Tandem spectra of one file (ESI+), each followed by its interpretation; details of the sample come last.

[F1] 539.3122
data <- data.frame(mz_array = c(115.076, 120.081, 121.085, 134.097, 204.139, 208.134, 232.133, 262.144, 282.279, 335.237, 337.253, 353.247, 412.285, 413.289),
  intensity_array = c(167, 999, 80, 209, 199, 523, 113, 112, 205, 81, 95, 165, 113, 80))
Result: Fragments with one fitting formula: 134.097 C9H12N+, 120.081 C8H10N+, 115.076 C6H11O2+. Possible markers: 120.081 (phenylalanine immonium). Elutes at 823 s.

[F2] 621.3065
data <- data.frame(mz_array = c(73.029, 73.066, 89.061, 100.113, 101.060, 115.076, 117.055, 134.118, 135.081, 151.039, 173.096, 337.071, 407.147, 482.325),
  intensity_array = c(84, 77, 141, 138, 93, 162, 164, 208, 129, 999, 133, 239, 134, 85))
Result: Fragments with one fitting formula: 134.118 C6H16NO2+, 117.055 C5H9O3+, 115.076 C6H11O2+, 100.113 C6H14N+, 89.061 C4H9O2+. Elutes at 804 s.

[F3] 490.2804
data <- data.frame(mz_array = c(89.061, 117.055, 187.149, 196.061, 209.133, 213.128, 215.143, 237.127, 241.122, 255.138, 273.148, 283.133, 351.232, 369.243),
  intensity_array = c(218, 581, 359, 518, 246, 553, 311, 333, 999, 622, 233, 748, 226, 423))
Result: Tentative formulas, best first: C27H40NO7+ (92% of fragment height). Assuming C27H40NO7+: main product ions: 283.133 C18H19O3+, 255.138 C17H19O2+, 241.122 C16H17O2+, 117.055 C5H9O3+. Elutes at 824 s.

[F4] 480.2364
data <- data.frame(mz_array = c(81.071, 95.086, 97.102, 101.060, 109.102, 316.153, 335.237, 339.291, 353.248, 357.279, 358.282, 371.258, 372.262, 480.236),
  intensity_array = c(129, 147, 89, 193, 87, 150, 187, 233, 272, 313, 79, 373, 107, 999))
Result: Fragments with one fitting formula: 109.102 C8H13+, 101.060 C5H9O2+, 97.102 C7H13+, 95.086 C7H11+, 81.071 C6H9+. Elutes at 818 s.

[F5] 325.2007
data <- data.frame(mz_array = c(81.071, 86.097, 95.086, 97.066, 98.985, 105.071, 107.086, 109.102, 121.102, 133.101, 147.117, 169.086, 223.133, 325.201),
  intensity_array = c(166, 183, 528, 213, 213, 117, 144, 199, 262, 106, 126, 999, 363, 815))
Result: Fragments with one fitting formula: 121.102 C9H13+, 109.102 C8H13+, 97.066 C6H9O+, 95.086 C7H11+, 86.097 C5H12N+. Possible markers: 86.097 (leucine or isoleucine immonium). Elutes at 804 s.

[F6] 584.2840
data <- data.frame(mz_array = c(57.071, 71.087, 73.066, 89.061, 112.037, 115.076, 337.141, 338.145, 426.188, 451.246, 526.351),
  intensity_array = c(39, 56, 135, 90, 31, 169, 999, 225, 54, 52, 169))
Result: Fragments with one fitting formula: 115.076 C6H11O2+, 89.061 C4H9O2+, 71.087 C5H11+. Tentative formulas, best first: C30H43NNaO9+ (76% of fragment height). Elutes at 802 s.

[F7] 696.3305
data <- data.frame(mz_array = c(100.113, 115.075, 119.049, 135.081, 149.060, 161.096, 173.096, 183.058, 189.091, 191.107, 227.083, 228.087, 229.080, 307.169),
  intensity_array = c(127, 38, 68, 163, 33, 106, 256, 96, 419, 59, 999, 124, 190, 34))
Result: Best ion formula, uncertain: C39H51ClNO8+. This spectrum alone may not be enough to confirm it. Confidence 0.54. Elutes at 826 s.

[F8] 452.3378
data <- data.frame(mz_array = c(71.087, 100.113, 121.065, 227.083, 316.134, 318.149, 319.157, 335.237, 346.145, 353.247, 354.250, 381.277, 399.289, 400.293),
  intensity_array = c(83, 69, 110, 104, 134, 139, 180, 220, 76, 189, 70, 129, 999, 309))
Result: Fragments: 353.247 C24H33O2+, 335.237 C24H31O+, 121.065 C8H9O+. Likely formula C26H42O5 ([M+NH4]+, ion C26H46NO5+). Elutes at 804 s.

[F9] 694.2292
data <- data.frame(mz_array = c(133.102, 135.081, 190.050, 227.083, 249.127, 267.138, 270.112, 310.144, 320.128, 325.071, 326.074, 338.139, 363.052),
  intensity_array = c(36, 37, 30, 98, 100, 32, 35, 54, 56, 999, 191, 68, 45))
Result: Tentative formulas, best first: C25H45NO19P+ (100% of fragment height). Elutes at 798 s.

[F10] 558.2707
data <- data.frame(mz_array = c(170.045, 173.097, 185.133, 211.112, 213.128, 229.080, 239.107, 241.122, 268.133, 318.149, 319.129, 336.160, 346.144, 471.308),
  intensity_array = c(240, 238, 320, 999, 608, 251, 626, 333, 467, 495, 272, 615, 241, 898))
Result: Unassigned. Elutes at 816 s.

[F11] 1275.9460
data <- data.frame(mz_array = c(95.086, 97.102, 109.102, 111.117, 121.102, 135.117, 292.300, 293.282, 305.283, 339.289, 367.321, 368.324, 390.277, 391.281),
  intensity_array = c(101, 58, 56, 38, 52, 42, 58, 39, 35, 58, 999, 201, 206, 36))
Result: Fragments with one fitting formula: 121.102 C9H13+, 109.102 C8H13+, 97.102 C7H13+, 95.086 C7H11+. Elutes at 830 s.

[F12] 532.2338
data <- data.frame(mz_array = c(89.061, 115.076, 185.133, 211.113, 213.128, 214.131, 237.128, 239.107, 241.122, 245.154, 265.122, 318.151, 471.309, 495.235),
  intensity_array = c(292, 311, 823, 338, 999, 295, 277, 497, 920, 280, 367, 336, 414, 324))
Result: Fragments with one fitting formula: 115.076 C6H11O2+, 89.061 C4H9O2+. Possible markers: 89.061 (polyethylene glycol unit). Elutes at 800 s.

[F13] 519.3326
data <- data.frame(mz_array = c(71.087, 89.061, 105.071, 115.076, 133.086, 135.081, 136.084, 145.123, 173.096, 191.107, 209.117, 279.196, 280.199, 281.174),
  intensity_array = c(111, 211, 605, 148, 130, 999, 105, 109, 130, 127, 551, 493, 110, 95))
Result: Best ion formula, uncertain: C30H47O7+. Another ion of the same compound would help confirm this. Confidence 0.66. Elutes at 796 s.

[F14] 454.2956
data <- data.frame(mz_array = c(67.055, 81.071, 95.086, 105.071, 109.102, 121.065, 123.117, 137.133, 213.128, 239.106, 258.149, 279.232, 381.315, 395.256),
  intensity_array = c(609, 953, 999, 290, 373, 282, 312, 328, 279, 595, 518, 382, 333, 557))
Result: Fragment formulas: 258.149 C16H20NO2+, 95.086 C7H11+, 81.071 C6H9+, 67.055 C5H7+. Best ion formula, uncertain: C28H40NO4+. Confidence 0.62. Elutes at 824 s.

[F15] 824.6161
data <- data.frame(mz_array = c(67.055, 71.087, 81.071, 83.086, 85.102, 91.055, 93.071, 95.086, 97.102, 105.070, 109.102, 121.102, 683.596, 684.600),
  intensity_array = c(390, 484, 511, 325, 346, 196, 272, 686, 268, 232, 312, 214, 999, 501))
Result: Fragment formulas: 95.086 C7H11+, 81.071 C6H9+, 71.087 C5H11+, 67.055 C5H7+. Composition C47H87NO8P+; not identified further. Class: Glycerophospholipids. Confidence 0.99. Elutes at 836 s.

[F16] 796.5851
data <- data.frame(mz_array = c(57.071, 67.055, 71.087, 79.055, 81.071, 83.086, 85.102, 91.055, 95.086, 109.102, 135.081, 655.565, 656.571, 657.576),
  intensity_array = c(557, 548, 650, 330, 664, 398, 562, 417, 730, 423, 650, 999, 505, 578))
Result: Composition C45H83NO8P+; not identified further. Class: Glycerophospholipids. Confidence 1.00. Elutes at 838 s.

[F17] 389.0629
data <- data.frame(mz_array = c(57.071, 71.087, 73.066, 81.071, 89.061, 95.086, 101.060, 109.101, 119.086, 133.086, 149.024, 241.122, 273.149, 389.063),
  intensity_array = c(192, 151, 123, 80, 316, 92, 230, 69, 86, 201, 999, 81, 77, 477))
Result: Fragments with one fitting formula: 133.086 C6H13O3+, 101.060 C5H9O2+, 95.086 C7H11+, 89.061 C4H9O2+, 73.066 C4H9O+. Possible markers: 133.086 (polyethylene glycol unit), 89.061 (polyethylene glycol unit). Tentative formulas, best first: C15H18O10P+ (81% of fragment height); C20H14NaO7+ (77% of fragment height). Elutes at 828 s.

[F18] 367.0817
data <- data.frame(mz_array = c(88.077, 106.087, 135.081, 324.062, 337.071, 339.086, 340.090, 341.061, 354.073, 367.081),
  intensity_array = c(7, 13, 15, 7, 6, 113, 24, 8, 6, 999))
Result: Best ion formula, uncertain: C20H15O7+. Confidence 0.58. Elutes at 823 s.

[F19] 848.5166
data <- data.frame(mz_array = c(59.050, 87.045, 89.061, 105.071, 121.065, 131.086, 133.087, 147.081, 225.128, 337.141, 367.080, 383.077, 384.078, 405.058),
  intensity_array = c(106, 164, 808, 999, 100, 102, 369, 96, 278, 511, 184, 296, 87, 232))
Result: Best ion formula, uncertain: C46H74NO13+. Confidence 0.84. Elutes at 818 s.
Chance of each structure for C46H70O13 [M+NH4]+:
CC(OCCOCCOCCOCCOCCOCCOCCOCCOCCOCCOCCOCCOc1ccc(C(C)c2ccccc2)cc1)c1ccccc1 (in silico): 0.11
none of these: 0.89

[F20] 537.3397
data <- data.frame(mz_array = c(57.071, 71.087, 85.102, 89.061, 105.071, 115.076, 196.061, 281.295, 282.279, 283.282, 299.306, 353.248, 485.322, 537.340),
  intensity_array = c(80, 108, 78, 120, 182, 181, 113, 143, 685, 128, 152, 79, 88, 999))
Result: Composition C28H50NaO8+; not identified further. Another ion of the same compound would help confirm this. Elutes at 837 s.

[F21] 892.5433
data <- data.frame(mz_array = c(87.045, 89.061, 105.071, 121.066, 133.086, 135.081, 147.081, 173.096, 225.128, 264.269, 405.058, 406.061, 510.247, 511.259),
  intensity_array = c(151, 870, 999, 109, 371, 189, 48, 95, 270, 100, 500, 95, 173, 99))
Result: Peaks explained: 225.128 C16H17O+, 135.081 C9H11O+, 105.071 C8H9+, 87.045 C4H7O2+. Likely formula C48H74O14 ([M+NH4]+, ion C48H78NO14+). Class: Benzene and substituted derivatives. Confidence 0.90. Elutes at 812 s.
Chance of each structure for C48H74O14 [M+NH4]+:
CC(c1ccccc1)c1ccc(OCCOCCOCCOCCOCCOCCOCCOCCOCCOCCOCCOCCOCCO)c(C(C)c2ccccc2)c1: 0.30
none of these: 0.70

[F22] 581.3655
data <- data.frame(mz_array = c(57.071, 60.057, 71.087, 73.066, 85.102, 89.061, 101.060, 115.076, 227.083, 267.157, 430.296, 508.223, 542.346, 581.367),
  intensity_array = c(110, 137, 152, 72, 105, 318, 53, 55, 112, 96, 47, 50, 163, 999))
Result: Best ion formula, uncertain: C30H54NaO9+. Another ion of the same compound would help confirm this. Confidence 0.69. Elutes at 832 s.

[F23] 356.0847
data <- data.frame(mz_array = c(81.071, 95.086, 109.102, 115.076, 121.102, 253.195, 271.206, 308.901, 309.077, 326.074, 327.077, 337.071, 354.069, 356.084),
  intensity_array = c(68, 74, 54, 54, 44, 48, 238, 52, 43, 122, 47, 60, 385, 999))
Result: Fragments with one fitting formula: 121.102 C9H13+, 115.076 C6H11O2+, 109.102 C8H13+, 95.086 C7H11+, 81.071 C6H9+. Elutes at 794 s.

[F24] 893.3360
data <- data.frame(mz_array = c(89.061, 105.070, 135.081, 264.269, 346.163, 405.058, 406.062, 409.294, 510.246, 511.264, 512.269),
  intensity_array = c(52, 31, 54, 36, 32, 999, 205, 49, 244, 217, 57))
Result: Fragments with one fitting formula: 135.081 C9H11O+, 89.061 C4H9O2+. Elutes at 805 s.

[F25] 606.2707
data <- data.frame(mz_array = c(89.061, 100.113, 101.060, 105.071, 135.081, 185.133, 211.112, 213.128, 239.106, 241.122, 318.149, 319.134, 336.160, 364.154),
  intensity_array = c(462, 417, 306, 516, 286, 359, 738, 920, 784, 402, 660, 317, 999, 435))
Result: Fragments with one fitting formula: 135.081 C9H11O+, 105.071 C8H9+, 101.060 C5H9O2+, 100.113 C6H14N+, 89.061 C4H9O2+. Possible markers: 89.061 (polyethylene glycol unit). Elutes at 810 s.

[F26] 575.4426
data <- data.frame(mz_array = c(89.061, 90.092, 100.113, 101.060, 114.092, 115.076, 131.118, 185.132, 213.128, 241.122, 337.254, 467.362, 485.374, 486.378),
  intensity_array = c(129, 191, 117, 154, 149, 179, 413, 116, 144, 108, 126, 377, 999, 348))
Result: Fragments with one fitting formula: 131.118 C6H15N2O+, 115.076 C6H11O2+, 114.092 C6H12NO+, 101.060 C5H9O2+, 90.092 C4H12NO+. Tentative formulas, best first: C34H59N2O5+ (85% of fragment height). If right, neutral C34H58N2O5, [M+H]+. Elutes at 806 s.

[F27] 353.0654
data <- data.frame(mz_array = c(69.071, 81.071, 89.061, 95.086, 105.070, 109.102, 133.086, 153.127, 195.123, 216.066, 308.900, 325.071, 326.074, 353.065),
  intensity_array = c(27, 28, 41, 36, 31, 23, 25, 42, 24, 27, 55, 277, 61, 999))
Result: Best ion formula, uncertain: C19H13O7+. A better scan would help confirm this. Elutes at 835 s.

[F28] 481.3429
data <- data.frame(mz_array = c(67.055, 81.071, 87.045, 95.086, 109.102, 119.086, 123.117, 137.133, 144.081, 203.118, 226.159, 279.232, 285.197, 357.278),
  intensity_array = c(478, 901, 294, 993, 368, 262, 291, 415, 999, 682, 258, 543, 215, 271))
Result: Tentative formulas, best first: C30H45N2O3+ (86% of fragment height). If right, neutral C30H44N2O3, [M+H]+. Assuming C30H45N2O3+: main product ions: 203.118 C12H15N2O+, 144.081 C10H10N+, 95.086 C7H11+, 81.071 C6H9+. Elutes at 821 s.

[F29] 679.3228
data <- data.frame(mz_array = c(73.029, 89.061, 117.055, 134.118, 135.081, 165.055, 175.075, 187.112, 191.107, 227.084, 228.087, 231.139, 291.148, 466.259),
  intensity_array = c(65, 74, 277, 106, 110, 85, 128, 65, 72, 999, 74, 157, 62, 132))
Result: Fragments with one fitting formula: 135.081 C9H11O+, 134.118 C6H16NO2+, 117.055 C5H9O3+, 89.061 C4H9O2+, 73.029 C3H5O2+. Elutes at 807 s.

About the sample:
Sample origin: Fusarium fujikuroi
MS platform: Q Exactive
Medium: low-nitrogen ICI medium (6 mM NH4NO3)
Material: culture extract
Treatment: conditioned medium of R. solanacearum ΔrmyA mutant (no ralsolamycin)
Dataset: Fusarium
